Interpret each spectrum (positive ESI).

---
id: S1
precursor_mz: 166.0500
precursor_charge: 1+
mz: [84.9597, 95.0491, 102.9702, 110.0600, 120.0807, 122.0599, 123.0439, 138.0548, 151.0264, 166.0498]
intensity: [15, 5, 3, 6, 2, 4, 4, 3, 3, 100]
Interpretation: Likely calcium adduct ion: CaC2H12N3O3+. Retention time: 0.9 min.

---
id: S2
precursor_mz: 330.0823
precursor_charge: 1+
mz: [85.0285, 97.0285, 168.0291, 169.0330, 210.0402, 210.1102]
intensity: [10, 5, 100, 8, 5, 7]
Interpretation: Likely formula C13H15NO9 ([M+H]+, ion C13H16NO9+). Retention time: 0.9 min.
Fragment ions: 210.0402: C9H8NO5+ loss of C4H8O4; 168.0291: C7H6NO4+ loss of C6H10O5; 97.0285: C5H5O2+; 85.0285: C4H5O2+

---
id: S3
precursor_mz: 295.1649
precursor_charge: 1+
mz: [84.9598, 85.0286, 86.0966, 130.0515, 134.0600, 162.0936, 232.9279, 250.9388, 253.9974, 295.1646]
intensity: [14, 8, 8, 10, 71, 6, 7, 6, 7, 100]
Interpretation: Likely formula C15H22N2O4 ([M+H]+, ion C15H23N2O4+). This scan alone may not settle the call. Retention time: 0.9 min.
Fragment ions: 295.1646: precursor; 134.0600: C8H8NO+ loss of C7H15NO3; 86.0966: C5H12N+; 85.0286: C4H5O2+

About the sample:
Sample origin: Zea mays
Instrument: Q-Exactive
Preparation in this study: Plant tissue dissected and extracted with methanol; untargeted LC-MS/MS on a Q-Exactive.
Treatment: untreated control
Material: corn plant tissue
Extract: methanol
Data set: Corn-Bacillus Interaction V
